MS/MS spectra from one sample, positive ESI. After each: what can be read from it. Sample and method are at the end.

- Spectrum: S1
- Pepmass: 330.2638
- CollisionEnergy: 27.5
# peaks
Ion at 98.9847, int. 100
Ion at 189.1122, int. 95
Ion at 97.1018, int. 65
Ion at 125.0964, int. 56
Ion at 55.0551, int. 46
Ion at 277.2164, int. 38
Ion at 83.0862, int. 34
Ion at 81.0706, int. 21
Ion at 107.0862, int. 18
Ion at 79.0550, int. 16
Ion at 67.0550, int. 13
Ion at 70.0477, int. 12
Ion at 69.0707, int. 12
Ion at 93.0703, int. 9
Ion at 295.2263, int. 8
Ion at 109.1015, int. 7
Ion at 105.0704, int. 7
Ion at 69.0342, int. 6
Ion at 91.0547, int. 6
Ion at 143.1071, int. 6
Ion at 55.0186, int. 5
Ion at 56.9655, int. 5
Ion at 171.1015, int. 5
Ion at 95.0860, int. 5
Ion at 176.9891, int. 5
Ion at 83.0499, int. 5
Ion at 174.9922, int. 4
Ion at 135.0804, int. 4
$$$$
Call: Likely formula C18H32O4 ([M+NH4]+, ion C18H36NO4+).

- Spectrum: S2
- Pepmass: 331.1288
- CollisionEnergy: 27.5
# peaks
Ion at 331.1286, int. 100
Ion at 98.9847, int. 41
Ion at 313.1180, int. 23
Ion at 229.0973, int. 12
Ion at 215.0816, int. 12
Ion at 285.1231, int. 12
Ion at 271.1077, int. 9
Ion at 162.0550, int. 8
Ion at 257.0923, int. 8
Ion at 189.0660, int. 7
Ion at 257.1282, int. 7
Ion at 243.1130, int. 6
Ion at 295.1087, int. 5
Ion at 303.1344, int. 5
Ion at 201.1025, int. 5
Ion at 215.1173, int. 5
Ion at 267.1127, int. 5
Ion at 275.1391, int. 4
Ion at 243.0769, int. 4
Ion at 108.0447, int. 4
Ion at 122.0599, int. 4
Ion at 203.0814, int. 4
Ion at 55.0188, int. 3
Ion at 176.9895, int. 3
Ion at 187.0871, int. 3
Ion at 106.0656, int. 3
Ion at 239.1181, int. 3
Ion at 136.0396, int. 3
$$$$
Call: Fragment formulas: 313.1180 C17H17N2O4+, 285.1231 C16H17N2O3+, 271.1077 C15H15N2O3+, 229.0973 C13H13N2O2+, 215.0816 C12H11N2O2+, 162.0550 C9H8NO2+. Tentative composition C17H19N2O5+.

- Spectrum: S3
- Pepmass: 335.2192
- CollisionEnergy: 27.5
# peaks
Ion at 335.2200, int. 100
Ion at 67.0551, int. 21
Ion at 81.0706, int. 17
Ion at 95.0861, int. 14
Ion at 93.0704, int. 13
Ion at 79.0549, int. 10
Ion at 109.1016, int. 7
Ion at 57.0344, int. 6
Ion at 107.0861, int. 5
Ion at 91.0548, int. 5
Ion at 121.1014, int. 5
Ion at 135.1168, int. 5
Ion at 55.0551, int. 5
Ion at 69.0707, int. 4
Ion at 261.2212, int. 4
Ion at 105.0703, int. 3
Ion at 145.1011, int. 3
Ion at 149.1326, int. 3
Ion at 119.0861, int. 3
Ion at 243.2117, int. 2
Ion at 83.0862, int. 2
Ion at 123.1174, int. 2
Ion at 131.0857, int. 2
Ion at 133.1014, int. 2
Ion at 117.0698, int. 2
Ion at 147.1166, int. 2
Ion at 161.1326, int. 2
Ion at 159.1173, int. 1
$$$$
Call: Likely formula C18H32O4 ([M+Na]+, ion C18H32NaO4+).

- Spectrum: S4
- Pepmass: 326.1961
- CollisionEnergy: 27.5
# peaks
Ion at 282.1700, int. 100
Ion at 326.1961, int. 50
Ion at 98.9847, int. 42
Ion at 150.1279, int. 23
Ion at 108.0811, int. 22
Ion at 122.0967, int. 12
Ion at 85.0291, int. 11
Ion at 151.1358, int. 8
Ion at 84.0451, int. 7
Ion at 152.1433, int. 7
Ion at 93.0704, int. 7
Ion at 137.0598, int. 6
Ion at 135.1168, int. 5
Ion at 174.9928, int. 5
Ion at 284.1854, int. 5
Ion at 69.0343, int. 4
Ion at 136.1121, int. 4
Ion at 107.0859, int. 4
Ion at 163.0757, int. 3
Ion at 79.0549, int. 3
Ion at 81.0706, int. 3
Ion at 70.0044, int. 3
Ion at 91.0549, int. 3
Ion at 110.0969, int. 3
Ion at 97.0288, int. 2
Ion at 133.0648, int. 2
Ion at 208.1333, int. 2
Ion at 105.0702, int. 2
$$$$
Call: Tentative composition C17H28NO5+. The call may need more than this one scan.

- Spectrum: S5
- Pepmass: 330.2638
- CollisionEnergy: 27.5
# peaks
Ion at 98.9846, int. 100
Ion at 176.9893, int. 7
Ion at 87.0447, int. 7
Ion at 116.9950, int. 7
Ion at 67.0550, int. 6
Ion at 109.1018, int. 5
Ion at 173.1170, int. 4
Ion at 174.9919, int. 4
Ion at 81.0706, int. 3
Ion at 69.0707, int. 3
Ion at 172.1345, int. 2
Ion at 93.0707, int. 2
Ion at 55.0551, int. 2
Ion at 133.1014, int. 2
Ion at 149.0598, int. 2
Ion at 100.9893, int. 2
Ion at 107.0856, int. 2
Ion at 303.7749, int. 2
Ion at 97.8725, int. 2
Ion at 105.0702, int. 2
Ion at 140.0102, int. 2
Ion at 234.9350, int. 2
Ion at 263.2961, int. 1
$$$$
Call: Likely formula C18H32O4 ([M+NH4]+, ion C18H36NO4+). Some main peaks are unassigned, so the spectrum may be mixed.

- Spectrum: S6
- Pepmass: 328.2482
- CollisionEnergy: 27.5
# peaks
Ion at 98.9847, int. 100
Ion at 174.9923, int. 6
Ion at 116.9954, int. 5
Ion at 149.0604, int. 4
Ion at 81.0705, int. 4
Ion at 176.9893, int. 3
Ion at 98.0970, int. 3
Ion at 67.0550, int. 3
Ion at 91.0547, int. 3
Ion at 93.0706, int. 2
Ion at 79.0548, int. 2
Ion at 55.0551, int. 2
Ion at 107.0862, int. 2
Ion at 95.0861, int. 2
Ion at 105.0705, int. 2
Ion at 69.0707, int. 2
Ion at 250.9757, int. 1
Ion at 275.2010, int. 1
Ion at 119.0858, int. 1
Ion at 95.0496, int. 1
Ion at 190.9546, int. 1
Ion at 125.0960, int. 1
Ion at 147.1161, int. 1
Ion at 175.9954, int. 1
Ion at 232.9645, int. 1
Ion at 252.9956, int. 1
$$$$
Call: Likely formula C18H30O4 ([M+NH4]+, ion C18H34NO4+). Some main peaks are unassigned, so the spectrum may be mixed.

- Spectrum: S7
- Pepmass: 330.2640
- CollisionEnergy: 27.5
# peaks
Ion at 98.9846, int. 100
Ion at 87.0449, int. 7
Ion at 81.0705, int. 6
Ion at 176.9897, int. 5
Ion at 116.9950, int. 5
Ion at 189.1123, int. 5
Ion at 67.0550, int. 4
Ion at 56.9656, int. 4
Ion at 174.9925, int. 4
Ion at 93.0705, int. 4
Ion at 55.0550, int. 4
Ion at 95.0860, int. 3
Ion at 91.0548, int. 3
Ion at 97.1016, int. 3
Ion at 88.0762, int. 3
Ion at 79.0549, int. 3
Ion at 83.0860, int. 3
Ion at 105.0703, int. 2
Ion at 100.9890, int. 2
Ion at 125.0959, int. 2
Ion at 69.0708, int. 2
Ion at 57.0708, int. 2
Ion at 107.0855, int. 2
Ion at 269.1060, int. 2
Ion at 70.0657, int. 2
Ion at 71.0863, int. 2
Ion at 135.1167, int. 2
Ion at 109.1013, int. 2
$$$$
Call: Peaks explained: 189.1123 C9H17O4+, 87.0449 C4H7O2+, 81.0705 C6H9+, 67.0550 C5H7+. Likely formula C18H32O4 ([M+NH4]+, ion C18H36NO4+). Some main peaks are unassigned, so the spectrum may be mixed.

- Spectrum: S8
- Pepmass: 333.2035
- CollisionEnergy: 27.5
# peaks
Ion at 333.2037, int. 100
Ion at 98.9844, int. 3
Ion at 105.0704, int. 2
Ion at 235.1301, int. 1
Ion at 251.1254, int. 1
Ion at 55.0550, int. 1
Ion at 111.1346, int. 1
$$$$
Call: Fragments: 251.1254 C12H20NaO4+, 235.1301 C12H20NaO3+, 105.0704 C8H9+, 55.0550 C4H7+. Tentative composition C18H30NaO4+.
Candidates for C18H30O4 [M+Na]+, with the chance of each: Auxin b, CCC(C)C1C=C(C(O)CC(=O)CC(=O)O)C(C(C)CC)C1, p=13%; none of these, p=87%

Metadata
Species named by the depositors: Artocarpus heterophyllus
Mass spectrometer: Q Exactive
Dataset: Reference metabolome of Artocarpus heterophyllus, several tissues, redundant spectra removed
